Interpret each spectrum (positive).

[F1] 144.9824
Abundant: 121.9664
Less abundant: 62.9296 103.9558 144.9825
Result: Likely inorganic or metal-containing ion. (p = 0.80). Observed at 47 s.

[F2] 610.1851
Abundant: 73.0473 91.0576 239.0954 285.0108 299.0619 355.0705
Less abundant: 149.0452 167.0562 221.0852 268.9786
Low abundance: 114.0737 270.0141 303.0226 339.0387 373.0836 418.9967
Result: Likely siloxane background ion. (p = 0.95). Observed at 49 s.

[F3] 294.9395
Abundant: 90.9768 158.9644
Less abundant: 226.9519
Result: Likely inorganic or metal-containing ion. (p = 0.80). Observed at 52 s.

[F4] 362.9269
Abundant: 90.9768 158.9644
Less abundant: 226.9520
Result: Likely inorganic or metal-containing ion. (p = 0.80). Observed at 58 s.

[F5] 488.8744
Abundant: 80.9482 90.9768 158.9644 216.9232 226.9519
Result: Likely inorganic or metal-containing ion. (p = 0.80). Observed at 65 s.

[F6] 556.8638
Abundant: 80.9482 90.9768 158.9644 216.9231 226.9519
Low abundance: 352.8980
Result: Likely inorganic or metal-containing ion. (p = 0.80). Observed at 65 s.

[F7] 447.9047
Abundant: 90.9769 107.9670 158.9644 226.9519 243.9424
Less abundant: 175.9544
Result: Likely inorganic or metal-containing ion. (p = 0.80). Observed at 65 s.

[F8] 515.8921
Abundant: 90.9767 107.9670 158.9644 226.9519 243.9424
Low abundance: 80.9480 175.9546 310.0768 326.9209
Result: Likely inorganic or metal-containing ion. (p = 0.80). Observed at 66 s.

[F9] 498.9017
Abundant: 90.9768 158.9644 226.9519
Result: Probably not a sample metabolite as such: salt cluster ion, C7H3O10F6Na6+. (p = 0.96). Observed at 66 s.

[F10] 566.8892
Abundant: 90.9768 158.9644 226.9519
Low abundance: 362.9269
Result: Likely inorganic or metal-containing ion. (p = 0.80). Observed at 66 s.

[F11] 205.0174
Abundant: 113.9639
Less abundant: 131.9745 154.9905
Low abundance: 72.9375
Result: Likely inorganic or metal-containing ion. (p = 0.80). Observed at 67 s.

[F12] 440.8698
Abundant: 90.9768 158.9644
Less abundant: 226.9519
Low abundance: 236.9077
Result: Likely inorganic or metal-containing ion. (p = 0.80). Observed at 68 s.

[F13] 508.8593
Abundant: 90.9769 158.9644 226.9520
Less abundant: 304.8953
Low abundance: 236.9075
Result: Likely inorganic or metal-containing ion. (p = 0.80). Observed at 68 s.

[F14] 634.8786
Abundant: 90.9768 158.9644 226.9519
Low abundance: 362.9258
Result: Likely inorganic or metal-containing ion. (p = 0.80). Observed at 68 s.

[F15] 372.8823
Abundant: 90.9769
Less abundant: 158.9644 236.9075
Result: Likely inorganic or metal-containing ion. (p = 0.80). Observed at 69 s.

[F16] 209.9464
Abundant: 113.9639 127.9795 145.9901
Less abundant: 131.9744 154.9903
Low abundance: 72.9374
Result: Likely inorganic or metal-containing ion. (p = 0.65). Observed at 69 s.

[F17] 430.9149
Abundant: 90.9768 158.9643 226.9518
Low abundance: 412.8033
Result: Probably not a sample metabolite as such: salt cluster ion, C6H6O12Na7+. (p = 0.84). Observed at 70 s.

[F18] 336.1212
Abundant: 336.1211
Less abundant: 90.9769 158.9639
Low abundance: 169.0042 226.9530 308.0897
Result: Ion formula probably C18H19NNaO4+. This ion alone may not settle the call. Observed at 72 s.

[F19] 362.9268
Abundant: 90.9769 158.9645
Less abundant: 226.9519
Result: Likely inorganic or metal-containing ion. (p = 0.80). Observed at 107 s.

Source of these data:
Acquired on: Q Exactive
Study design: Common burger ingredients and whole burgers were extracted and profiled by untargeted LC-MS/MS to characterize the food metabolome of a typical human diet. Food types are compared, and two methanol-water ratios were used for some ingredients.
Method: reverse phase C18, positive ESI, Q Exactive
Run type: blank
Data set: Burger ingredients common human diet
